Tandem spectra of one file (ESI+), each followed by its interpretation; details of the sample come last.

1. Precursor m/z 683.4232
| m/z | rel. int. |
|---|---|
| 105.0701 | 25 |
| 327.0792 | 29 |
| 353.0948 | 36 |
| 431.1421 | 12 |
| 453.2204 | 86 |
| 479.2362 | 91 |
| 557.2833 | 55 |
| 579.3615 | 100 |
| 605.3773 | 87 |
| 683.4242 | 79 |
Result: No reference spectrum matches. Ranked ion formulas (unconfirmed): C34H59N4O10+ (100% of fragment height). Top candidate: [M+H]+ of C34H58N4O10. Losses from the precursor: C6H6 to 605.3773. By mass alone: 105.0701 C8H9+. Retention 1298 s.

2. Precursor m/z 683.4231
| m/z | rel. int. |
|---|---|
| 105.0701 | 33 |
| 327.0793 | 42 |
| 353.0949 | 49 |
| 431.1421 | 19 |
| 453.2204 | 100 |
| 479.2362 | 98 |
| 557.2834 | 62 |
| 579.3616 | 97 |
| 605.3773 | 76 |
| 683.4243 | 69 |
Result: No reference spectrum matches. Ranked ion formulas (unconfirmed): C34H59N4O10+ (100% of fragment height). Top candidate: [M+H]+ of C34H58N4O10. Losses from the precursor: C6H6 to 605.3773. By mass alone: 105.0701 C8H9+. Retention 1308 s.

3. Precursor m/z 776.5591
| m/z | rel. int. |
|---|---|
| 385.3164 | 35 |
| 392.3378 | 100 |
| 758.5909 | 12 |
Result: Tentative composition C45H79NO7P+. Retention 1319 s.

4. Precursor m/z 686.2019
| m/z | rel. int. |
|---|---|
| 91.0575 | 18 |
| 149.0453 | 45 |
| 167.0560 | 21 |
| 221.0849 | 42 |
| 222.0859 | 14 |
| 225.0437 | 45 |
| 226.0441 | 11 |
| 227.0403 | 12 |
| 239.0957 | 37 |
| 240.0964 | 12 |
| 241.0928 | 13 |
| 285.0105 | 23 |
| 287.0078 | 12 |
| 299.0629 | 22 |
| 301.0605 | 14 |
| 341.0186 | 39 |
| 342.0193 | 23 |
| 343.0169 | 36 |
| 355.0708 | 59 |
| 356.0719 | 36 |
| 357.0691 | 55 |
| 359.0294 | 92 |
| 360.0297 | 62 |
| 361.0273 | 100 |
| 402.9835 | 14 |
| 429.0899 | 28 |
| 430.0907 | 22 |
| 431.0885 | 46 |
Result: Likely siloxane background ion. Retention 1319 s.

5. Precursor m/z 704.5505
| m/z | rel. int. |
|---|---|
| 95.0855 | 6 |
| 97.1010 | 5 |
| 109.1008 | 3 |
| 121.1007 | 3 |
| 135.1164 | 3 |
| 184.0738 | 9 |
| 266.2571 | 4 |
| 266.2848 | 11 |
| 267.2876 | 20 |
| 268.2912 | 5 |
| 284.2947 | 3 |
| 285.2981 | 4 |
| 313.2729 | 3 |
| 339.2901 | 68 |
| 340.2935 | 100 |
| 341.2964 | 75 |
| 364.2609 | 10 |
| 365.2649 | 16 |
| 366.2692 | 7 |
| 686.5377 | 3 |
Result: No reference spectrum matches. Formula: undetermined. By mass alone: 97.1010 C7H13+, 95.0855 C7H11+. Retention 1329 s.

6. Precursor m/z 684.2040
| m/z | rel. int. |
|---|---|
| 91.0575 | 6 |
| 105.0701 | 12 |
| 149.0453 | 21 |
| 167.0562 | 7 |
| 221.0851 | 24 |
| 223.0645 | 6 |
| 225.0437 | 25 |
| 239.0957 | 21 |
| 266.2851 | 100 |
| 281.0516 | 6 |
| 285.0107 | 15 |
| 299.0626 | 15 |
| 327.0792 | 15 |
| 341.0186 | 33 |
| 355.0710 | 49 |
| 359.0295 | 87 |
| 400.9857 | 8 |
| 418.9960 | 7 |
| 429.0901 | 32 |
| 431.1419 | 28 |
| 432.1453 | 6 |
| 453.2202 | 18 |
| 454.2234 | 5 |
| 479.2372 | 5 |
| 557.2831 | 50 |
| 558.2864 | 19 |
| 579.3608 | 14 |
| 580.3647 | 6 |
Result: Likely siloxane background ion. Retention 1329 s.

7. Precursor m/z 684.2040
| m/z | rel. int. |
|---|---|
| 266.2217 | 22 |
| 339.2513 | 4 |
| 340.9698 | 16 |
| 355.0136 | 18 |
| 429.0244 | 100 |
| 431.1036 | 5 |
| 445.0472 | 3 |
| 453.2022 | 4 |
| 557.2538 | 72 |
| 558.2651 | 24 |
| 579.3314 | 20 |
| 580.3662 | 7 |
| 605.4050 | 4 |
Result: Likely siloxane background ion. A better scan would help confirm this. Retention 1329 s.

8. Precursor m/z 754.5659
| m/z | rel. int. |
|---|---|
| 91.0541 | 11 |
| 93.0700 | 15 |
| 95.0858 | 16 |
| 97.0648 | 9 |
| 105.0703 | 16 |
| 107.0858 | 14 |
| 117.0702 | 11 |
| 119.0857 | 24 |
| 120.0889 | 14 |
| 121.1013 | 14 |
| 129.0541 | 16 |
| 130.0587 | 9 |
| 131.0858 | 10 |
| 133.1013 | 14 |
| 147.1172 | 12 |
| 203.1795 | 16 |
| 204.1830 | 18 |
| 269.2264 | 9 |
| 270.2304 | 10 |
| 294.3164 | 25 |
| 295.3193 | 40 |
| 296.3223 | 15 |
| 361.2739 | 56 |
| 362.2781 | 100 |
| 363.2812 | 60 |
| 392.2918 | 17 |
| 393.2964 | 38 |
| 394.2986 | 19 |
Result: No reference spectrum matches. Formula: undetermined. By mass alone: 119.0857 C9H11+, 105.0703 C8H9+, 95.0858 C7H11+. Retention 1332 s.

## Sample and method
Species: Homo sapiens
Acquired on: LTQ Orbitrap Velos
Study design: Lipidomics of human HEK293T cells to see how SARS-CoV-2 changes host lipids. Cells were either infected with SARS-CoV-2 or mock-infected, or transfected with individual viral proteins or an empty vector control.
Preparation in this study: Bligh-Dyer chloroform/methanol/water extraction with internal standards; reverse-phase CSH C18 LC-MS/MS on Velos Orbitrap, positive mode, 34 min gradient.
Sample: treatment: mock infection; strain: HEK293T-ACE2; material: cells
Study: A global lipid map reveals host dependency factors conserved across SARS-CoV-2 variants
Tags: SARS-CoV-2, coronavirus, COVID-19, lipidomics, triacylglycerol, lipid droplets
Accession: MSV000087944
